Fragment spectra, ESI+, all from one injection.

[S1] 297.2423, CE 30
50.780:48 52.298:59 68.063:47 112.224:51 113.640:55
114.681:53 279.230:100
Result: Composition C18H33O3+; not identified further. A better scan would help confirm this. Much of the strong signal is not assigned to this ion. The spectrum may be mixed. tR 1686 s.

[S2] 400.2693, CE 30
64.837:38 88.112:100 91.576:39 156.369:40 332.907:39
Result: Best ion formula, uncertain: C21H38NO6+. A better scan would help confirm this. Much of the strong signal is not assigned to this ion. The spectrum may be mixed. tR 1686 s.

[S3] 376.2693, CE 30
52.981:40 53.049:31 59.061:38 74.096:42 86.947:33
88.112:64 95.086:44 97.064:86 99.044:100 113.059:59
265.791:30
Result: Best ion formula, uncertain: C19H38NO6+. A better scan would help confirm this. Estimated probability 0.76. The spectrum may be mixed. tR 1687 s.
Assigned peaks: 74.096 = C4H12N+; 88.112 = C5H14N+; 95.086 = C7H11+; 97.064 = C6H9O+; 99.044 = C5H7O2+; 113.059 = C6H9O2+

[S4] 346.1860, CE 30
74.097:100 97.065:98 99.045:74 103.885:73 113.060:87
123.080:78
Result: Best ion formula, uncertain: C16H28NO7+. Estimated probability 0.87. The spectrum may be mixed. tR 1687 s.
Assigned peaks: 74.097 = C4H12N+; 97.065 = C6H9O+; 99.045 = C5H7O2+; 113.060 = C6H9O2+; 123.080 = C8H11O+

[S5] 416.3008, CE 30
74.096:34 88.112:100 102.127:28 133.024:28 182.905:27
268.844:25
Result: Best ion formula, uncertain: C22H42NO6+. A better scan would help confirm this. Estimated probability 0.82. The spectrum may be mixed. tR 1687 s.
Assigned peaks: 74.096 = C4H12N+; 88.112 = C5H14N+; 102.127 = C6H16N+

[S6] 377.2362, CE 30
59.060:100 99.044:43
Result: Best ion formula, uncertain: C18H34NO7+. What was isolated is the M+1 isotope of that ion. The spectrum may be mixed. tR 1687 s.

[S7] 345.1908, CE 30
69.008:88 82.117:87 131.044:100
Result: Best ion formula, uncertain: C17H29O7+. This ion alone may not settle the call. Much of the strong signal is not assigned to this ion. The spectrum may be mixed. tR 1687 s.

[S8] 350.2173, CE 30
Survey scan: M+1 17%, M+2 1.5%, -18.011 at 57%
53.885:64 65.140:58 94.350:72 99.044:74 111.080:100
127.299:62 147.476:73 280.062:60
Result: Composition C16H32NO7+; not identified further. A better scan would help confirm this. Much of the strong signal is not assigned to this ion. tR 1688 s.

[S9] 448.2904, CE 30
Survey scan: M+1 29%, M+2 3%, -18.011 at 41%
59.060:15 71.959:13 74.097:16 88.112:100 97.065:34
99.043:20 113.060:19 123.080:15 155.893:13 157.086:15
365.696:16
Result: Best ion formula, uncertain: C22H42NO8+. Estimated probability 0.51. tR 1688 s.
Assigned peaks: 74.097 = C4H12N+; 88.112 = C5H14N+; 97.065 = C6H9O+; 99.043 = C5H7O2+; 113.060 = C6H9O2+; 123.080 = C8H11O+; 157.086 = C8H13O3+

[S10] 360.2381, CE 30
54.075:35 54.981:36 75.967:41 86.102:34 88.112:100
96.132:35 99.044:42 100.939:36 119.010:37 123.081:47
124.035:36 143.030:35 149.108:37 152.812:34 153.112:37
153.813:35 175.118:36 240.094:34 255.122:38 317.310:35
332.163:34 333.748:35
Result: Best ion formula, uncertain: C18H34NO6+. Much of the strong signal is not assigned to this ion. The spectrum may be mixed. tR 1688 s.

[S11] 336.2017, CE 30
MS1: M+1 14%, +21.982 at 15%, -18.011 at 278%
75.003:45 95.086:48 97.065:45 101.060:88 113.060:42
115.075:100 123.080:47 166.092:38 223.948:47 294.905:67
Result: Best ion formula, uncertain: C15H30NO7+. A better scan would help confirm this. Estimated probability 0.81. tR 1688 s.
Assigned peaks: 95.086 = C7H11+; 97.065 = C6H9O+; 101.060 = C5H9O2+; 113.060 = C6H9O2+; 115.075 = C6H11O2+; 123.080 = C8H11O+

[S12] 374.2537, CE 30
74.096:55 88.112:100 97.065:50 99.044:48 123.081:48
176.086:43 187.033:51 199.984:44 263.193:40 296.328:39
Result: Best ion formula, uncertain: C19H36NO6+. Estimated probability 0.77. The spectrum may be mixed. tR 1688 s.
Assigned peaks: 74.096 = C4H12N+; 88.112 = C5H14N+; 97.065 = C6H9O+; 99.044 = C5H7O2+; 123.081 = C8H11O+

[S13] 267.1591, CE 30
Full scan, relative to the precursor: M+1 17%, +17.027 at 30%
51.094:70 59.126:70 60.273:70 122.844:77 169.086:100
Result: Composition C15H23O4+; not identified further. A better scan would help confirm this. Much of the strong signal is not assigned to this ion. tR 1688 s.

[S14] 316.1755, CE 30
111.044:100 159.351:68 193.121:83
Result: Best ion formula, uncertain: C15H26NO6+. A better scan would help confirm this. Estimated probability 0.87. The spectrum may be mixed. tR 1688 s.
Assigned peaks: 111.044 = C6H7O2+; 193.121 = C12H17O2+

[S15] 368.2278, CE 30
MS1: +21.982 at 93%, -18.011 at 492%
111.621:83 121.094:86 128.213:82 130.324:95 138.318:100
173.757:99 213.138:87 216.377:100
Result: Best ion formula, uncertain: C16H34NO8+. This ion alone may not settle the call. Much of the strong signal is not assigned to this ion. tR 1689 s.

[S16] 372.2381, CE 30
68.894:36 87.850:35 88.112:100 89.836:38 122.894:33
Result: Best ion formula, uncertain: C19H34NO6+. A better scan would help confirm this. Much of the strong signal is not assigned to this ion. The spectrum may be mixed. tR 1689 s.

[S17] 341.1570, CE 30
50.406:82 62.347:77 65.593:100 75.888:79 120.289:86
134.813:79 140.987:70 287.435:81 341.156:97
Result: Best ion formula, uncertain: C15H26NaO7+. This ion alone may not settle the call. Much of the strong signal is not assigned to this ion. The spectrum may be mixed. tR 1689 s.

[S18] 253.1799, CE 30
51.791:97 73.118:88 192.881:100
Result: Composition C15H25O3+; not identified further. A better scan would help confirm this. Much of the strong signal is not assigned to this ion. The spectrum may be mixed. tR 1689 s.

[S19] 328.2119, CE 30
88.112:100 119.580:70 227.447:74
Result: Best ion formula, uncertain: C17H30NO5+. A better scan would help confirm this. Much of the strong signal is not assigned to this ion. The spectrum may be mixed. tR 1689 s.

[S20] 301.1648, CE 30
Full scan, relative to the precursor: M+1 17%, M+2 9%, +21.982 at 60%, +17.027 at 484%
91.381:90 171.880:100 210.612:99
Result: Best ion formula, uncertain: C15H25O6+. This ion alone may not settle the call. Much of the strong signal is not assigned to this ion. tR 1689 s.

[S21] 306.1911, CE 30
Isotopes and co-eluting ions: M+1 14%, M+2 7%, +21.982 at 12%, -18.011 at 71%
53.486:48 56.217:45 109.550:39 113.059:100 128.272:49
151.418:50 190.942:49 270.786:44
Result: Best ion formula, uncertain: C14H28NO6+. Much of the strong signal is not assigned to this ion. tR 1689 s.

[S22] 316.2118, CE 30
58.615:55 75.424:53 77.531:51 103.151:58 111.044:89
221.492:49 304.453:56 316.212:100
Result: Best ion formula, uncertain: C16H30NO5+. A better scan would help confirm this. Much of the strong signal is not assigned to this ion. The spectrum may be mixed. tR 1689 s.

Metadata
Source: Caenorhabditis elegans
Acquired on: Thermo Orbitrap ID-X Tribrid
Run details: method: positive mode lipidomics, C18; material: whole worms (day 1 adults); genotype: osm-8(dr170) mutant; medium: NGM plates with OP50, 51 mM NaCl; time: day 1 adult; sample source: C.Elegans tissue
Study: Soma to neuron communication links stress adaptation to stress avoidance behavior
